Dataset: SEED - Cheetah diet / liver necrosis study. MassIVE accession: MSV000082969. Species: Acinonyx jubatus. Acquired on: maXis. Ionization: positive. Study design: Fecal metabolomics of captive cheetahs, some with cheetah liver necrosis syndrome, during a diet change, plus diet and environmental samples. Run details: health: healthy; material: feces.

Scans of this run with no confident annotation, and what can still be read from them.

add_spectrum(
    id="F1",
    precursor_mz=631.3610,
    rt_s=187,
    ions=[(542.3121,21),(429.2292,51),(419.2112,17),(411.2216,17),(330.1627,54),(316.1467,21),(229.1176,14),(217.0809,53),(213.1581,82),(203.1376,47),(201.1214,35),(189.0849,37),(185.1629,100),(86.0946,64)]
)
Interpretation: No confident formula. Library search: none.

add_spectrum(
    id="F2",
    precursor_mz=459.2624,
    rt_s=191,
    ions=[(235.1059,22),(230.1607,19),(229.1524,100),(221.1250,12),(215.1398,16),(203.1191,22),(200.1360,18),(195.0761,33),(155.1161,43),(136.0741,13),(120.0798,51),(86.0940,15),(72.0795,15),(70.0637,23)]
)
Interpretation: Tentative composition C21H39N4O5S+. This scan alone may not settle the call.

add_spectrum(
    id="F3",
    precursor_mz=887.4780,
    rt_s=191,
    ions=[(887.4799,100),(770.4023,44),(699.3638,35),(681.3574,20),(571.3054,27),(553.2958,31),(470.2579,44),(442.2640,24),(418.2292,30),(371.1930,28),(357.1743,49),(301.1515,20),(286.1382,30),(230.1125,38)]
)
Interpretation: Tentative composition C38H67N10O14+. Estimated probability 0.69.
Annotated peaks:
m/z 230.1125 C9H16N3O4+
m/z 286.1382 C12H20N3O5+
m/z 301.1515 C13H17N8O+
m/z 371.1930 C17H23N8O2+
m/z 887.4799 precursor

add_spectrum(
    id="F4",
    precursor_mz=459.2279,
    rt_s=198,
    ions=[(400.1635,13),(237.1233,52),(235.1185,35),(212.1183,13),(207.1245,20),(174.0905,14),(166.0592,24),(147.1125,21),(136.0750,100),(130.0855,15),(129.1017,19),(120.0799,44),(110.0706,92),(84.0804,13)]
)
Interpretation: By mass alone: 147.1125 C6H15N2O2+, 136.0750 C8H10NO+, 129.1017 C6H13N2O+, 120.0799 C8H10N+, 110.0706 C5H8N3+, 84.0804 C5H10N+. No confident formula. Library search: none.

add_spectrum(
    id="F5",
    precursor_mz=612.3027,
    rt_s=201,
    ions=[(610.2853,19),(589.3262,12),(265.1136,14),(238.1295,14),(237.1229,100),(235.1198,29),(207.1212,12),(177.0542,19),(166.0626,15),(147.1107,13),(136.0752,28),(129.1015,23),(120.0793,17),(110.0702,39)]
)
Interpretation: By mass alone: 136.0752 C8H10NO+. No confident formula. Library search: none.

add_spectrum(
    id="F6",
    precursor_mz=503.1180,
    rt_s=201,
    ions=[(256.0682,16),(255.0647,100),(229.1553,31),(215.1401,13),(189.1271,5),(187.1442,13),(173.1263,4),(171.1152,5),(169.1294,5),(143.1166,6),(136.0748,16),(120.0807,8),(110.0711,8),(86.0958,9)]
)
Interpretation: [M+H]+ of C24H22O12; a weak lead is Malonyldaidzin, O=C(O)CC(=O)OCC1OC(Oc2ccc3c(=O)c(-c4ccc(O)cc4)coc3c2)C(O)C(O)C1O or something close to it. Estimated probability 0.60.
Annotated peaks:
m/z 189.1271 C13H17O+
m/z 255.0647 C15H11O4+

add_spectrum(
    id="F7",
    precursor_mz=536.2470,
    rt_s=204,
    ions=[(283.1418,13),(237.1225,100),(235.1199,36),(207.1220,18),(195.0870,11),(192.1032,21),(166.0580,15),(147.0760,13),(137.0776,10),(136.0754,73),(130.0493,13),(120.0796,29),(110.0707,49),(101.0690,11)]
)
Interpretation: By mass alone: 147.0760 C5H11N2O3+, 136.0754 C8H10NO+, 130.0493 C5H8NO3+, 110.0707 C5H8N3+. No confident formula. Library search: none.

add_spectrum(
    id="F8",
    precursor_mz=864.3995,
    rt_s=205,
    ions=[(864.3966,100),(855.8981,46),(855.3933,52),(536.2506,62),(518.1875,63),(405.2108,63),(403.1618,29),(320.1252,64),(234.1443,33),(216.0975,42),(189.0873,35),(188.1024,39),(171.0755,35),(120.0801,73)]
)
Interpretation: By mass alone: 171.0755 C7H11N2O3+, 120.0801 C8H10N+. No confident formula. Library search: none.

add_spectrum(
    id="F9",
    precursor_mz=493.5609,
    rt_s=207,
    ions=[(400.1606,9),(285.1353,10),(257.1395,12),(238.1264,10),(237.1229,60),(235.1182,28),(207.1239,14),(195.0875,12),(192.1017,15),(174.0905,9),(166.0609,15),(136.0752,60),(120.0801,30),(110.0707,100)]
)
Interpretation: By mass alone: 136.0752 C8H10NO+, 120.0801 C8H10N+, 110.0707 C5H8N3+. No confident formula. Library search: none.

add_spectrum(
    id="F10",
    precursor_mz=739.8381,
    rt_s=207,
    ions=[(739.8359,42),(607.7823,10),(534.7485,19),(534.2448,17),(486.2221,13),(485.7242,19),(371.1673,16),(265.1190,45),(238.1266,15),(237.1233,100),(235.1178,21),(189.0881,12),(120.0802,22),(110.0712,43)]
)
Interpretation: By mass alone: 120.0802 C8H10N+, 110.0712 C5H8N3+. No confident formula. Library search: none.

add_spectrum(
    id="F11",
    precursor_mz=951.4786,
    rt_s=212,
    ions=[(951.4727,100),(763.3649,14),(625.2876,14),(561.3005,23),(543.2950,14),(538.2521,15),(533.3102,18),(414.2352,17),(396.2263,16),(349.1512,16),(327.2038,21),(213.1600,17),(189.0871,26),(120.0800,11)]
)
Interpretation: By mass alone: 120.0800 C8H10N+. No confident formula. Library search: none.

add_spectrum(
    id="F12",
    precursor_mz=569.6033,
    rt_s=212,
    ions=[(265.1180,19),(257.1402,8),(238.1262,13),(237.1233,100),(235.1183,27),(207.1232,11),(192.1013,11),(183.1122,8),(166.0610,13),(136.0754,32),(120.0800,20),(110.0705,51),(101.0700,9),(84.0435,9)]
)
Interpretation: By mass alone: 136.0754 C8H10NO+, 120.0800 C8H10N+, 110.0705 C5H8N3+, 101.0700 C4H9N2O+, 84.0435 C4H6NO+. No confident formula. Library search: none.

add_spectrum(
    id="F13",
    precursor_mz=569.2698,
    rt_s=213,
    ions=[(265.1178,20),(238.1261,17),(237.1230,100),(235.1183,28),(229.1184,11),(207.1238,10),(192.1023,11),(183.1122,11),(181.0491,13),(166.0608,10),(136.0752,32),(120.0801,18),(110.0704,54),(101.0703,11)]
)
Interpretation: By mass alone: 136.0752 C8H10NO+, 120.0801 C8H10N+, 110.0704 C5H8N3+, 101.0703 C4H9N2O+. No confident formula. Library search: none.

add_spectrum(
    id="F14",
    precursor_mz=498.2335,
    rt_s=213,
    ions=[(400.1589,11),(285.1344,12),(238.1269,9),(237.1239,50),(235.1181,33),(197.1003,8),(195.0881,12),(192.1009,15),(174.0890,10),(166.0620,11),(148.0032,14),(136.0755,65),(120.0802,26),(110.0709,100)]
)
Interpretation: By mass alone: 136.0755 C8H10NO+, 120.0802 C8H10N+, 110.0709 C5H8N3+. No confident formula. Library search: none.

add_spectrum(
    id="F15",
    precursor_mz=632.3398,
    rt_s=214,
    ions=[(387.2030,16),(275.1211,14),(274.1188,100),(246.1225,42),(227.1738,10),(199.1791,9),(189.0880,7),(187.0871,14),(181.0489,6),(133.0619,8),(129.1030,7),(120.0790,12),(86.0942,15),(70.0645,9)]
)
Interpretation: [M+H]+ of C30H45N7O8; a weak lead is CCC(C)C(NC(=O)C(CC(C)C)NC(=O)C(Cc1c[nH]c2ccccc12)NC(=O)C(N)CO)C(=O)NC(CC(N)=O)C(=O)O or something close to it. Estimated probability 0.52.
Possible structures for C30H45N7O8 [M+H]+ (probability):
0.13 CCC(C)C(NC(=O)C(CC(C)C)NC(=O)C(Cc1c[nH]c2ccccc12)NC(=O)C(N)CO)C(=O)NC(CC(N)=O)C(=O)O
0.04 CC(C)CC(NC(=O)C(CC(C)C)NC(=O)C(Cc1c[nH]c2ccccc12)NC(=O)C(N)CO)C(=O)NC(CC(N)=O)C(=O)O (in silico)
0.83 none of these
Annotated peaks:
m/z 70.0645 C4H8N+
m/z 181.0489 C9H9O4+
m/z 189.0880 C8H9N6+
m/z 199.1791 C11H23N2O+
m/z 246.1225 C13H16N3O2+

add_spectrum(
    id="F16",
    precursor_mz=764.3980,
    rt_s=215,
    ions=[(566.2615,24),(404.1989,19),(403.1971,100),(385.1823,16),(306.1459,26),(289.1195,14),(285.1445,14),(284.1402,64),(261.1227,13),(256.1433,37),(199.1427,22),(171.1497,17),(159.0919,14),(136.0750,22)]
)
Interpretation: [M+H]+ of C39H53N7O9; probably CC(C)C(N)C(=O)NC(C(=O)NC(Cc1ccc(O)cc1)C(=O)N1CCCC1C(=O)NC(Cc1c[nH]c2ccccc12)C(=O)NC(C(=O)O)C(C)O)C(C)C or a near isomer. Class: Polypeptides. Estimated probability 0.72.
Possible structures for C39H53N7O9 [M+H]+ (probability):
0.72 CC(C)C(N)C(=O)NC(C(=O)NC(Cc1ccc(O)cc1)C(=O)N1CCCC1C(=O)NC(Cc1c[nH]c2ccccc12)C(=O)NC(C(=O)O)C(C)O)C(C)C
0.28 none of these
Annotated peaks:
m/z 136.0750 C8H10NO+
m/z 159.0919 C10H11N2+
m/z 199.1427 C10H19N2O2+
m/z 256.1433 C15H18N3O+
m/z 261.1227 C14H17N2O3+
m/z 284.1402 C18H20O3+•
m/z 289.1195 C16H13N6+
m/z 306.1459 C16H16N7+
m/z 385.1823 C15H25N6O6+
m/z 403.1971 C20H27N4O5+

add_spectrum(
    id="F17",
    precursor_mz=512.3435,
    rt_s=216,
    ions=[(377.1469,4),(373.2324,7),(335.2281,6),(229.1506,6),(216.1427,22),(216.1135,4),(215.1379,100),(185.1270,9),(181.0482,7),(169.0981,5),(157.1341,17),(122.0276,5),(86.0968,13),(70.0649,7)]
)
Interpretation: C25H46N5O6+; most likely C25H45N5O6 as [M+H]+. No structure assigned. Class: Polypeptides. Estimated probability 0.90.
Annotated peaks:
m/z 70.0649 C4H8N+
m/z 86.0968 C5H12N+
m/z 181.0482 C9H9O4+
m/z 185.1270 C9H17N2O2+
m/z 215.1379 C10H19N2O3+
m/z 335.2281 C14H31N4O5+ (loss of C11H15NO)
m/z 373.2324 C18H33N2O6+ (loss of C7H13N3)

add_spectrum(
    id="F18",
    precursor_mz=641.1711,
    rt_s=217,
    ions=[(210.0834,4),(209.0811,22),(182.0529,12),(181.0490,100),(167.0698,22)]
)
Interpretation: Tentative composition C28H33O17+. This ion alone may not settle the call. Estimated probability 0.70.
Annotated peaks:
m/z 167.0698 C9H11O3+
m/z 181.0490 C9H9O4+
m/z 209.0811 C11H13O4+

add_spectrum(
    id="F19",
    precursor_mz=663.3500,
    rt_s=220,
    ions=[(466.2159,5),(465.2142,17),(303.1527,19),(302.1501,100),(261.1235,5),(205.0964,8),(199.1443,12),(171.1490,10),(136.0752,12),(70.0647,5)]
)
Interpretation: [M+H]+ of C35H46N6O7; probably Tynorphin, CC(C)C(N)C(=O)NC(C(=O)NC(Cc1ccc(O)cc1)C(=O)N1CCCC1C(=O)NC(Cc1c[nH]c2ccccc12)C(=O)O)C(C)C or a near isomer. Class: Polypeptides. Estimated probability 0.76.
Possible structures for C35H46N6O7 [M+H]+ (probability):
0.76 Tynorphin, CC(C)C(N)C(=O)NC(C(=O)NC(Cc1ccc(O)cc1)C(=O)N1CCCC1C(=O)NC(Cc1c[nH]c2ccccc12)C(=O)O)C(C)C
0.24 none of these
Annotated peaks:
m/z 70.0647 C4H8N+
m/z 136.0752 C8H10NO+
m/z 171.1490 C9H19N2O+
m/z 199.1443 C10H19N2O2+
m/z 205.0964 C11H13N2O2+
m/z 261.1235 C14H17N2O3+
m/z 465.2142 C27H31NO6+•

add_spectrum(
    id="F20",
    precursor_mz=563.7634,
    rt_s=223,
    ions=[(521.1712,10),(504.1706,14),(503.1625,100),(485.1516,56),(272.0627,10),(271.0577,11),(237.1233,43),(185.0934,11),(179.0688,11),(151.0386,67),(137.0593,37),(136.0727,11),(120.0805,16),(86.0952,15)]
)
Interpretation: By mass alone: 120.0805 C8H10N+. No confident formula. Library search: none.

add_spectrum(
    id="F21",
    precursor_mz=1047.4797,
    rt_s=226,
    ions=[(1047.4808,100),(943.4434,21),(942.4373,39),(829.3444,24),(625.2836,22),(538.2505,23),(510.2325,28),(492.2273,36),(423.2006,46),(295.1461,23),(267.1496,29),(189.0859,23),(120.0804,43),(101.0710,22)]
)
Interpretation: By mass alone: 120.0804 C8H10N+, 101.0710 C4H9N2O+. No confident formula. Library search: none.

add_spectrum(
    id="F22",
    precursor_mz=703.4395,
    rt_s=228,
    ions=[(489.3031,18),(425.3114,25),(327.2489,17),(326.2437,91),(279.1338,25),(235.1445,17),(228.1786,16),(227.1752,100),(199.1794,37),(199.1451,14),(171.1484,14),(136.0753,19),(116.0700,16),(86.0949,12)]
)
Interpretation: C36H59N6O8+; most likely C36H58N6O8 as [M+H]+. No structure assigned. Estimated probability 0.86.
Possible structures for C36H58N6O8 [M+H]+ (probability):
0.14 CC(C)CC(N)C(=O)NC(CC(C)C)C(=O)NC(C(=O)NC(C(=O)NC(Cc1ccc(O)cc1)C(=O)N1CCCC1C(=O)O)C(C)C)C(C)C (in silico)
0.86 none of these
Annotated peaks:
m/z 116.0700 C5H10NO2+
m/z 136.0753 C8H10NO+
m/z 171.1484 C9H19N2O+
m/z 199.1794 C11H23N2O+
m/z 227.1752 C12H23N2O2+
m/z 326.2437 C17H32N3O3+
m/z 425.3114 C22H41N4O4+

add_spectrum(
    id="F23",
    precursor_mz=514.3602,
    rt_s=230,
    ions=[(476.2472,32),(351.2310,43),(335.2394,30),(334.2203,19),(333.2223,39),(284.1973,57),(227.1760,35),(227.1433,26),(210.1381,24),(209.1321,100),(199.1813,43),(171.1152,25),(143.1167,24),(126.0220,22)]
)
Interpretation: Tentative composition C25H48N5O6+. Estimated probability 0.52.
Annotated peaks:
m/z 143.1167 C7H15N2O+
m/z 209.1321 C16H17+
m/z 227.1433 C16H19O+

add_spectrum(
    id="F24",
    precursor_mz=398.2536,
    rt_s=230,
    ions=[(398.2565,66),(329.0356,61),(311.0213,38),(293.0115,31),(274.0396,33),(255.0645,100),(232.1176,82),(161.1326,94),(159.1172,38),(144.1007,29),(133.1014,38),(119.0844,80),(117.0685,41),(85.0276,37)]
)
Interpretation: By mass alone: 161.1326 C12H17+, 133.1014 C10H13+, 85.0276 C4H5O2+. No confident formula. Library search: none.

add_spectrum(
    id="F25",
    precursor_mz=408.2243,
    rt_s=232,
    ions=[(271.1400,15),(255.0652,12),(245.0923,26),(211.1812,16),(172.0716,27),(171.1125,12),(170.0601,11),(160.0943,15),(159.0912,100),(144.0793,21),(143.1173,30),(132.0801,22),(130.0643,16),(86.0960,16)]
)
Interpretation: By mass alone: 171.1125 C8H15N2O2+, 159.0912 C10H11N2+, 143.1173 C7H15N2O+, 132.0801 C9H10N+, 130.0643 C9H8N+, 86.0960 C5H12N+. Ranked ion formulas (unconfirmed): C19H30N5O5+ (82% of fragment height). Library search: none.

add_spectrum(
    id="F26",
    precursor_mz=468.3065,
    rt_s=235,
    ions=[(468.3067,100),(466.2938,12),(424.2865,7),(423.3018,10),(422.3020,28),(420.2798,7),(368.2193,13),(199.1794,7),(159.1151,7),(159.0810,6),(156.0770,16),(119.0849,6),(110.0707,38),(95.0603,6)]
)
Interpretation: C24H42N3O6+; most likely C24H41N3O6 as [M+H]+. No structure assigned. Class: Carboxylic acids and derivatives. Estimated probability 0.73.
Possible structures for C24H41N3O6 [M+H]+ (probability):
0.17 CCCCCCCCC1OOC(CCCCCCCC(=O)NC(Cc2cnc[nH]2)C(=O)O)O1 (in silico)
0.83 none of these
Annotated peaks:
m/z 95.0603 C5H7N2+
m/z 110.0707 C5H8N3+
m/z 119.0849 C9H11+
m/z 156.0770 C6H10N3O2+
m/z 199.1794 C11H23N2O+
m/z 368.2193 C23H30NO3+ (loss of CH12N2O3)
m/z 468.3067 precursor

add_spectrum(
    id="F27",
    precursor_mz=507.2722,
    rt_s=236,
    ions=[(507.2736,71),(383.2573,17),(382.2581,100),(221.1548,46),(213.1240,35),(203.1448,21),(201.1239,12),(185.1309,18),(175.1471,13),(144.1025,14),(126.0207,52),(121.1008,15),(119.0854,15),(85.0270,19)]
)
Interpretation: Tentative composition C23H43N2O8S+. Estimated probability 0.51.
Annotated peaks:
m/z 119.0854 C9H11+
m/z 121.1008 C9H13+
m/z 175.1471 C13H19+
m/z 185.1309 C14H17+
m/z 203.1448 C11H23OS+
m/z 382.2581 C21H36NO5+ (loss of C2H7NO3S)
m/z 383.2573 C17H39N2O5S+ (loss of C6H4O3)
m/z 507.2736 precursor

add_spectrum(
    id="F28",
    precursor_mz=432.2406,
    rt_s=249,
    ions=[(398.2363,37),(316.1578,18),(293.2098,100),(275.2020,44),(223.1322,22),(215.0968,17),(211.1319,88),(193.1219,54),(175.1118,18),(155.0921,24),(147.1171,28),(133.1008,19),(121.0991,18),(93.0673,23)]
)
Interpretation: Tentative composition C21H38NO6S+. Estimated probability 0.65.
Annotated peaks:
m/z 133.1008 C10H13+
m/z 147.1171 C11H15+
m/z 175.1118 C12H15O+
m/z 193.1219 C12H17O2+
m/z 211.1319 C12H19O3+
m/z 223.1322 C13H19O3+
m/z 275.2020 C15H31O2S+ (loss of C6H7NO4)
m/z 293.2098 C18H29O3+ (loss of C3H9NO3S)
m/z 316.1578 C15H26NO4S+ (loss of C6H12O2)

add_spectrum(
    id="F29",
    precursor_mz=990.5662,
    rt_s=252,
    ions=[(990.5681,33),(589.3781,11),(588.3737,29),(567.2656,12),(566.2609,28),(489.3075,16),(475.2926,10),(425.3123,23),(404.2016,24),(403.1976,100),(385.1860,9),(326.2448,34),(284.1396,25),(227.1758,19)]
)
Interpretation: Tentative composition C51H76N9O11+. Estimated probability 0.67.
